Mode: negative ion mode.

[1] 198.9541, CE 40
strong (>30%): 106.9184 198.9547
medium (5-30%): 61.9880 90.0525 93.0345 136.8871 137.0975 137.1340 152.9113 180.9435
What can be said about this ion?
Losses from the precursor: H2O to 180.9435, C2H6O to 152.9113. The spectrum may be mixed. Retention time: 24.2 min.

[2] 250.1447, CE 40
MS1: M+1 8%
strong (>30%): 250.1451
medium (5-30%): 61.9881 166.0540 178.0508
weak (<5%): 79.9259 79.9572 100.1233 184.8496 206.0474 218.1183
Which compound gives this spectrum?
Tentative composition C14H20NO3-. This spectrum alone may not be enough to confirm it. Retention time: 24.2 min.

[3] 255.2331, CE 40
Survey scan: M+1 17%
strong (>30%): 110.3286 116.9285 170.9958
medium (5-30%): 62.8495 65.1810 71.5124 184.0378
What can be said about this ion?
The ion is C16H31O2-. Much of the strong signal is not assigned to this ion. Retention time: 24.4 min.

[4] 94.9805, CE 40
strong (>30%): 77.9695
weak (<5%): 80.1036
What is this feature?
Likely inorganic or metal-containing ion. A better scan would help confirm this. Retention time: 24.2 min.

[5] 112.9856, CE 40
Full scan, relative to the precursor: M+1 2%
strong (>30%): 68.9957 [CF3- (loss of CO2)]
weak (<5%): 53.9059 66.9561 69.1141 78.7608 85.1298 98.2327 102.3632 105.7728
What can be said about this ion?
[M-H]- of C2HF3O2, probably Trifluoroacetic acid, O=C(O)C(F)(F)F. Retention time: 24.3 min.
Structure candidates for C2HF3O2 [M-H]-, most likely first: Trifluoroacetic acid, O=C(O)C(F)(F)F (76%) | none of these (24%)

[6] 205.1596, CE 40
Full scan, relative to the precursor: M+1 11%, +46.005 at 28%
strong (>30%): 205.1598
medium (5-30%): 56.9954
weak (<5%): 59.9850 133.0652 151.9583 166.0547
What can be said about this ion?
Ion C14H21O-, likely [M-H]- of C14H22O; structure open. Retention time: 24.2 min.

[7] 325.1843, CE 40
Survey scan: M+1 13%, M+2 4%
strong (>30%): 183.0122 [C8H7O3S-] 325.1847 [C18H29O3S- precursor]
medium (5-30%): 197.0273 [C9H9O3S-]
weak (<5%): 156.9247 184.0199 [C8H8O3S-•] 196.9776 200.0131 212.1077
Annotation?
Tentatively 4-dodecan-6-ylbenzenesulfonic acid, CCCCCCC(CCCCC)c1ccc(S(=O)(=O)O)cc1 or a related isomer (C18H30O3S, [M-H]-). Class: Benzene and substituted derivatives. Retention time: 24.2 min.
Structure candidates for C18H30O3S [M-H]-, most likely first: 4-dodecan-3-ylbenzenesulfonic acid, CCCCCCCCCC(CC)c1ccc(S(=O)(=O)O)cc1 (30%) | 4-dodecan-2-ylbenzenesulfonic acid, CCCCCCCCCCC(C)c1ccc(S(=O)(=O)O)cc1 (9%) | 4-dodecan-6-ylbenzenesulfonic acid, CCCCCCC(CCCCC)c1ccc(S(=O)(=O)O)cc1 (3%) | 4-(4,6,8-trimethylnonan-3-yl)benzenesulfonic acid, CCC(c1ccc(S(=O)(=O)O)cc1)C(C)CC(C)CC(C)C (3%) | none of these (55%)

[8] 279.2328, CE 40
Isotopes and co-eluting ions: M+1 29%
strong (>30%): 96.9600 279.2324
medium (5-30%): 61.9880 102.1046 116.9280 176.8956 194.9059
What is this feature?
Tentative composition C18H31O2-. Retention time: 24.2 min.

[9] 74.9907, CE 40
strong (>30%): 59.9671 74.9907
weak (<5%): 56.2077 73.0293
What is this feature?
Ion C2H3OS-, likely [M-H]- of C2H4OS; structure open. The spectrum may be mixed. Retention time: 24.2 min.
Structure candidates for C2H4OS [M-H]-, most likely first: Thioacetic acid, CC(=O)S (49%) | none of these (51%)

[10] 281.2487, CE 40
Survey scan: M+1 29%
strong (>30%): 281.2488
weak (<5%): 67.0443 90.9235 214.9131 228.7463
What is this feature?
Tentative composition C18H33O2-. Retention time: 24.2 min.

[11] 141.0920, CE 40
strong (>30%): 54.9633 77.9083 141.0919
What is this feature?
Tentative composition C8H13O2-. Possibly formed in the source. The spectrum may be mixed. Retention time: 24.3 min.

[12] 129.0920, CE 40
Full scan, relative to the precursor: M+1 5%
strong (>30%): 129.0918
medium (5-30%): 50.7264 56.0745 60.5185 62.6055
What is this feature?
Tentative composition C7H13O2-. A better scan would help confirm this. Retention time: 24.2 min.

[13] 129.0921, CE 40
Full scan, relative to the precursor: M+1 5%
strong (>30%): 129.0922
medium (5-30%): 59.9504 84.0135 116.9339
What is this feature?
Tentative composition C7H13O2-. Retention time: 24.4 min.

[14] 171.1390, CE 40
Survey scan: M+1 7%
strong (>30%): 171.1390 [C10H19O2- precursor]
medium (5-30%): 96.9601
weak (<5%): 59.0135 [C2H3O2-] 76.9944 127.0767 [C7H11O2- (loss of C3H8)] 127.1126 [C8H15O- (loss of C2H4O)]
Which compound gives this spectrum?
Ion C10H19O2-, likely [M-H]- of C10H20O2; structure open. Retention time: 24.2 min.

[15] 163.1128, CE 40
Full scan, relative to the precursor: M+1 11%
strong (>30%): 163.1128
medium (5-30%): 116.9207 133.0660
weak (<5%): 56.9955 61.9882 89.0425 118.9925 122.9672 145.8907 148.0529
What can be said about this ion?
The ion is C11H15O-. Retention time: 24.3 min.

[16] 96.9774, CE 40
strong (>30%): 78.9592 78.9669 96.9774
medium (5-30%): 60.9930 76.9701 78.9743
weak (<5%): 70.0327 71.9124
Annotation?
Likely inorganic or metal-containing ion. The spectrum may be mixed. Retention time: 24.3 min.

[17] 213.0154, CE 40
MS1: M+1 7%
strong (>30%): 197.9919 213.0154 [C7H5N2O6- precursor]
medium (5-30%): 182.8543
weak (<5%): 80.0143 [C4H2NO-]
Which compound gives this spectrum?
Ion C7H5N2O6-, likely [M-H]- of C7H6N2O6; structure open. Retention time: 24.4 min.

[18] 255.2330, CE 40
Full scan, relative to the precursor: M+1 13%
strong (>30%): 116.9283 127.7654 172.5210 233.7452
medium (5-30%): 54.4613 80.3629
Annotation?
The ion is C16H31O2-. A better scan would help confirm this. Much of the strong signal is not assigned to this ion. Retention time: 24.2 min.

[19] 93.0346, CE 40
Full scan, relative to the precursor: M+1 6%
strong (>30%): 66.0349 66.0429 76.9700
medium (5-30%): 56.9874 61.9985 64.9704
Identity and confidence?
Tentative composition C6H5O-. Much of the strong signal is not assigned to this ion. Retention time: 24.4 min.

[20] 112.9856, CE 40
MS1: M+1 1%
strong (>30%): 68.9958 [CF3- (loss of CO2)]
medium (5-30%): 112.9863 [C2F3O2- precursor]
weak (<5%): 53.9173 72.0087 78.0097
Annotation?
[M-H]- of C2HF3O2, probably Trifluoroacetic acid, O=C(O)C(F)(F)F. Class: Carboxylic acids and derivatives. Retention time: 24.1 min.
Structure candidates for C2HF3O2 [M-H]-, most likely first: Trifluoroacetic acid, O=C(O)C(F)(F)F (71%) | 2,2-difluoro-2-hydroxyacetyl fluoride, O=C(F)C(O)(F)F (5%) | none of these (24%)

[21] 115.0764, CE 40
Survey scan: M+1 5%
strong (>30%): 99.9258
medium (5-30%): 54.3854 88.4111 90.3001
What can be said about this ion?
The ion is C6H11O2-. A better scan would help confirm this. Much of the strong signal is not assigned to this ion. Retention time: 24.2 min.

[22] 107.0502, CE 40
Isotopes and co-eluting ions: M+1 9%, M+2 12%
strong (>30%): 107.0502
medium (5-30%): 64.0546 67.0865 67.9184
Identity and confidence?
Tentative composition C7H7O-. Possibly formed in the source. Retention time: 24.3 min.

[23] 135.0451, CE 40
strong (>30%): 62.8902 93.0347 [C6H5O- (loss of C2H2O)] 107.0502 [C7H7O- (loss of CO)] 135.0453 [C8H7O2- precursor]
Annotation?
Ion C8H7O2-, likely [M-H]- of C8H8O2; structure open. The spectrum may be mixed. Retention time: 24.4 min.
Structure candidates for C8H8O2 [M-H]-, most likely first: 2'-Hydroxyacetophenone, CC(=O)c1ccccc1O (35%) | Phenylacetic acid, O=C(O)Cc1ccccc1 (9%) | bicyclo[3.2.1]oct-1(7)-ene-2,4-dione, O=C1CC(=O)C2CC=C1C2 (5%) | none of these (51%)

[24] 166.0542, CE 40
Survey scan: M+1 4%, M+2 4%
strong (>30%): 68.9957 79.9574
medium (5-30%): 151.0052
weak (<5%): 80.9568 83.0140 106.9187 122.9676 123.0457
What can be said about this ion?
Tentative composition C5H12NO3S-. A better scan would help confirm this. Much of the strong signal is not assigned to this ion. Retention time: 24.2 min.

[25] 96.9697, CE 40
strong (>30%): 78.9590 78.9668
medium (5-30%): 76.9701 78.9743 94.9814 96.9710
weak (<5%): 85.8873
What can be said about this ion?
Likely inorganic or metal-containing ion. Retention time: 24.1 min.

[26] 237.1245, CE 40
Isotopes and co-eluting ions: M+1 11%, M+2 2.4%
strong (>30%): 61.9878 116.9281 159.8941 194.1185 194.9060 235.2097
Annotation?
The ion is C12H17N2O3-. Much of the strong signal is not assigned to this ion. Retention time: 24.2 min.

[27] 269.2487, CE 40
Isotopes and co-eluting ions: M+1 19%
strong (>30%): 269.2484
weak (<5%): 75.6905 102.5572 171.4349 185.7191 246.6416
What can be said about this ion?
Tentative composition C17H33O2-. A better scan would help confirm this. Retention time: 24.3 min.

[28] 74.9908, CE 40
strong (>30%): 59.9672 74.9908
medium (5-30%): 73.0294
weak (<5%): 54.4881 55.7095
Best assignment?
Ion C2H3OS-, likely [M-H]- of C2H4OS; structure open. The spectrum may be mixed. Retention time: 24.4 min.
Structure candidates for C2H4OS [M-H]-, most likely first: Thioacetic acid, CC(=O)S (49%) | none of these (51%)

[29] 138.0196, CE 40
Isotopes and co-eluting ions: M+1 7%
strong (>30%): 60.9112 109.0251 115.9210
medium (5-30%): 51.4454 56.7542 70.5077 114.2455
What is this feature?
Tentative composition C6H4NO3-. Much of the strong signal is not assigned to this ion. Retention time: 24.1 min.

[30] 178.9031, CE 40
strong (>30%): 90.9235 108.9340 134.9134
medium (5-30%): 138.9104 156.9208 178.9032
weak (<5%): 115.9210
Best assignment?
Likely inorganic or metal-containing ion. Retention time: 24.2 min.

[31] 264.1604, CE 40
strong (>30%): 178.0509 [C9H8NO3- (loss of C6H14)] 264.1605 [C15H22NO3- precursor]
medium (5-30%): 61.9881 114.1483
Which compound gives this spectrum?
Tentative composition C15H22NO3-. Retention time: 24.2 min.

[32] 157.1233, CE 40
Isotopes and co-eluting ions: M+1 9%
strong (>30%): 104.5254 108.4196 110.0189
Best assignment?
Tentative composition C9H17O2-. A better scan would help confirm this. Much of the strong signal is not assigned to this ion. Retention time: 24.2 min.

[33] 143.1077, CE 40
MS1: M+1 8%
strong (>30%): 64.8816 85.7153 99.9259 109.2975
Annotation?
Tentative composition C8H15O2-. A better scan would help confirm this. Much of the strong signal is not assigned to this ion. Retention time: 24.3 min.

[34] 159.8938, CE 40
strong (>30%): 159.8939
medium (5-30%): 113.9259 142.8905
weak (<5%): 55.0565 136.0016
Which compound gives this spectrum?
Likely inorganic or metal-containing ion. Retention time: 24.1 min.

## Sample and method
MS platform: Thermo Q Exactive HF-X Orbitrap
Sample: run type: pooled QC; method: negative ion data-dependent MS/MS; material: Blood (serum); chromatography: HILIC; SeQuant ZIC- pHILIC (150 x 2.1mm,5um)
Project: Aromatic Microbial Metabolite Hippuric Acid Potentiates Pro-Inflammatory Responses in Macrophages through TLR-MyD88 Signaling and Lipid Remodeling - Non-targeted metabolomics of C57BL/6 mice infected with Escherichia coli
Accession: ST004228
